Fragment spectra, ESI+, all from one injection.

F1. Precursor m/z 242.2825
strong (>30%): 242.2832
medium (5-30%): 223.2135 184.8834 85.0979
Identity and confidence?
Best ion formula, uncertain: C16H36N+. A better scan would help confirm this. Retention time: 503 s.

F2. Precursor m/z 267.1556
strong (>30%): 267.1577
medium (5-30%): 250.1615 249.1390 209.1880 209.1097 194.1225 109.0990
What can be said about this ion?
Composition C13H24NaO4+; not identified further. A better scan would help confirm this. Retention time: 503 s.

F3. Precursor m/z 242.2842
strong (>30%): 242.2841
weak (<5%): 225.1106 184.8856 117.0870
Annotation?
Composition C16H36N+; not identified further. Retention time: 505 s.

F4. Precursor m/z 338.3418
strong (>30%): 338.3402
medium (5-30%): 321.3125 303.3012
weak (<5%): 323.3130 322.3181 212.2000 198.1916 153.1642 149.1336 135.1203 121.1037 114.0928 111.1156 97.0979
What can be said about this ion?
Probably FA 22:1 amide, C22H43NO, as [M+H]+. Retention time: 506 s.

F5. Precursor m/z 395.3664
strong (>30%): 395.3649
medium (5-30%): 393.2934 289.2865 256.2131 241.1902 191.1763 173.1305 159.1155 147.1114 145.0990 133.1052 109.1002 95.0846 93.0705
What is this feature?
Best ion formula, uncertain: C29H47+. A better scan would help confirm this. Retention time: 506 s.

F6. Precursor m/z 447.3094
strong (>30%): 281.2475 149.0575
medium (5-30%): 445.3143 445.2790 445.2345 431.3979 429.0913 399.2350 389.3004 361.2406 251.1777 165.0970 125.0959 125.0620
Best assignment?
Composition C27H43O5+; not identified further. A better scan would help confirm this. Some main peaks are unassigned, so the spectrum may be mixed. Retention time: 506 s.

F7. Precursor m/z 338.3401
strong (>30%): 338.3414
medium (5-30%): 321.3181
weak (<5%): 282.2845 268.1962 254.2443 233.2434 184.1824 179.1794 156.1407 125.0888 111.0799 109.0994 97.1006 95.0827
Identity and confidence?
C22H44NO+; most likely C22H43NO as [M+H]+. No structure assigned. Retention time: 507 s.

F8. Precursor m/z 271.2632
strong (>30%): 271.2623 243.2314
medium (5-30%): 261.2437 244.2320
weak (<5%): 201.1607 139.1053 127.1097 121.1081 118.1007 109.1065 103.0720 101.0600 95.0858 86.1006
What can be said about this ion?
C17H35O2+; most likely C17H34O2 as [M+H]+. No structure assigned. A better scan would help confirm this. Confidence 0.89. Retention time: 509 s.
Ranked candidates for C17H34O2 [M+H]+: Ethyl pentadecanoate, CCCCCCCCCCCCCCC(=O)OCC (35%) | none of these (65%)
Peak assignments: m/z 95.0858 C7H11+ | m/z 101.0600 C5H9O2+ | m/z 243.2314 C15H31O2+ (C2H4 lost) | m/z 271.2623 precursor

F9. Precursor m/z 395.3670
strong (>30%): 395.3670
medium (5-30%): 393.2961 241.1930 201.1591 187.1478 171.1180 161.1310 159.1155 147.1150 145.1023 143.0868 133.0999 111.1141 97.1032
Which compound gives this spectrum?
Best ion formula, uncertain: C29H47+. Retention time: 509 s.

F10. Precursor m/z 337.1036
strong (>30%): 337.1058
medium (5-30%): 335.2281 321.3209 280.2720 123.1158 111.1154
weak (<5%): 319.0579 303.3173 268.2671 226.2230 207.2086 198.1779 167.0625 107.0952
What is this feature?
Best ion formula, uncertain: C18H18NaO5+. A better scan would help confirm this. Retention time: 509 s.

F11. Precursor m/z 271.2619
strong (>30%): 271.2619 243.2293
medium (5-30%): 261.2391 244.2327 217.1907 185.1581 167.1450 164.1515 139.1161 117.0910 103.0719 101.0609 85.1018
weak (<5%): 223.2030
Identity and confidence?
Composition C17H35O2+; not identified further. A better scan would help confirm this. Retention time: 510 s.

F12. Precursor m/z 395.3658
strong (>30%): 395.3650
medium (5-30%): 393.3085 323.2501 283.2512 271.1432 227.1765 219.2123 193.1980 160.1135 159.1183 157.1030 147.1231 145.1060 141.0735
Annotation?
Composition C29H47+; not identified further. A better scan would help confirm this. Retention time: 510 s.

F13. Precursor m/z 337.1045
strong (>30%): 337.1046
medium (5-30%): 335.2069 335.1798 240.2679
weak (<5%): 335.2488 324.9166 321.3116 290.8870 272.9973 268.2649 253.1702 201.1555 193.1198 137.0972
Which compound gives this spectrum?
Best ion formula, uncertain: C18H18NaO5+. A better scan would help confirm this. Retention time: 511 s.

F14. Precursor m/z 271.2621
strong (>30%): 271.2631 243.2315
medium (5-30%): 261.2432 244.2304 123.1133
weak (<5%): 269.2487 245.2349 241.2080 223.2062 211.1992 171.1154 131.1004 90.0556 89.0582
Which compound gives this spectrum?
C17H35O2+; most likely C17H34O2 as [M+H]+. No structure assigned. Confidence 0.94. Retention time: 512 s.
Ranked candidates for C17H34O2 [M+H]+: Ethyl pentadecanoate, CCCCCCCCCCCCCCC(=O)OCC (30%) | none of these (70%)
Peak assignments: m/z 223.2062 C15H27O+ (C2H8O lost) | m/z 243.2315 C15H31O2+ (C2H4 lost) | m/z 271.2631 precursor

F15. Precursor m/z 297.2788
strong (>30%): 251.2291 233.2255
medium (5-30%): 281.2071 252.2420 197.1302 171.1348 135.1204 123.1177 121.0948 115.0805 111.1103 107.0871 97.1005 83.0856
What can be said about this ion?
By mass alone: 123.1177 C9H15+, 97.1005 C7H13+, 83.0856 C6H11+. Retention time: 514 s.

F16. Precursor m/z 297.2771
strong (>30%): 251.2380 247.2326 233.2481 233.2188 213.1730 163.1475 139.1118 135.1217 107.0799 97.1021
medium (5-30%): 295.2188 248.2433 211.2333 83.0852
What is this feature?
Ranked ion formulas (unconfirmed): C19H37O2+, score 0.32. By mass alone: 97.1021 C7H13+, 83.0852 C6H11+. Retention time: 516 s.

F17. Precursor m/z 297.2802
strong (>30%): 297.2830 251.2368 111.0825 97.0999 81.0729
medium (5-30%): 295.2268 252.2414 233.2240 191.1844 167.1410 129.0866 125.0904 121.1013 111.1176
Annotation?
Mass differences fit C2H6O to 251.2368. By mass alone: 111.1176 C8H15+, 97.0999 C7H13+. Retention time: 517 s.

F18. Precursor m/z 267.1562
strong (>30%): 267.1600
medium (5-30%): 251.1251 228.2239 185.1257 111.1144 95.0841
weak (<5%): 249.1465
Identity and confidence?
Mass differences fit H2O to 249.1465. Retention time: 520 s.

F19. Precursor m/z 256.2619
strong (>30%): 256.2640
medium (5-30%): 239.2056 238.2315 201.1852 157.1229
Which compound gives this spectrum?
Best ion formula, uncertain: C16H34NO+. Retention time: 522 s.

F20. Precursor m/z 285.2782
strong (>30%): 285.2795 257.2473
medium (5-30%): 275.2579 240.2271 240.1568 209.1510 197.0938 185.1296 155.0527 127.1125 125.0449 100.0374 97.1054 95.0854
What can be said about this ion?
Tentatively ethyl hexadecanoate, CCCCCCCCCCCCCCCC(=O)OCC or a related isomer (C18H36O2, [M+H]+). Retention time: 523 s.

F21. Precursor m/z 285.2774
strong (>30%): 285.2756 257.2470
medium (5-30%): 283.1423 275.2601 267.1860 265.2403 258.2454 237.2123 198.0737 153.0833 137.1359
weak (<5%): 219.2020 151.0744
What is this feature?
Tentatively ethyl hexadecanoate, CCCCCCCCCCCCCCCC(=O)OCC or a related isomer (C18H36O2, [M+H]+). Retention time: 524 s.

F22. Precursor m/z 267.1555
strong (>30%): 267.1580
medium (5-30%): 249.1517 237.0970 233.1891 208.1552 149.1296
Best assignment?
Best ion formula, uncertain: C13H24NaO4+. A better scan would help confirm this. Retention time: 524 s.

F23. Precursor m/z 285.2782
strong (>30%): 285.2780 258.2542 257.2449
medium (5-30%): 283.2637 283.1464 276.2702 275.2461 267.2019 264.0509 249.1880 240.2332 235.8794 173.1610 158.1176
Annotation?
Composition C18H37O2+; not identified further. Retention time: 526 s.

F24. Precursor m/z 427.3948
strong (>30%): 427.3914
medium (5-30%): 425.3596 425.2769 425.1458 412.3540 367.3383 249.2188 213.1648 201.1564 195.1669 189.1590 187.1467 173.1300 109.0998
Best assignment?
Composition C30H51O+; not identified further. A better scan would help confirm this. Retention time: 526 s.

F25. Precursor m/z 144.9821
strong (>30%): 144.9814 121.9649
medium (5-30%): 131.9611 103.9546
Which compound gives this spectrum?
Likely inorganic or metal-containing ion. Confidence 0.80. Retention time: 528 s.

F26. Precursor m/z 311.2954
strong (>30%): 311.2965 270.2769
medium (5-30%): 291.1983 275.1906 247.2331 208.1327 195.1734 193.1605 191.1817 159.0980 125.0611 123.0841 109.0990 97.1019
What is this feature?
Composition C20H39O2+; not identified further. A better scan would help confirm this. Retention time: 529 s.

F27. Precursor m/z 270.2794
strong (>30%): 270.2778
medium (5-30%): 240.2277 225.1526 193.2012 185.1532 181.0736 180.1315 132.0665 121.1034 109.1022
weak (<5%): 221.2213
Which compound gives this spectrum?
Best ion formula, uncertain: C17H36NO+. A better scan would help confirm this. Retention time: 533 s.

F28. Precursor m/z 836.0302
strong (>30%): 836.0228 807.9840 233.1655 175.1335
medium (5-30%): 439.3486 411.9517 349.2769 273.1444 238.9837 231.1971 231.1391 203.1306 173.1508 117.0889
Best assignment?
Unassigned. Retention time: 535 s.

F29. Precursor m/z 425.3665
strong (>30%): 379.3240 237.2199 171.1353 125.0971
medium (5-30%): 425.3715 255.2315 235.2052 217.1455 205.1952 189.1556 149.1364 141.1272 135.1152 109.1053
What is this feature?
Mass differences fit C2H6O to 379.3240. By mass alone: 125.0971 C8H13O+. Retention time: 538 s.

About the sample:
Species: Homo sapiens
Instrument: maXis
Preparation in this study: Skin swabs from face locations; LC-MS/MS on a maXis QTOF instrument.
Sample: treatment: Colgate facial cleanser; material: facial skin swab; time: day 1, 24 hours after first use
Dataset: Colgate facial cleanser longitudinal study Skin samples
Tags: Facial cleanser, skin, temporal
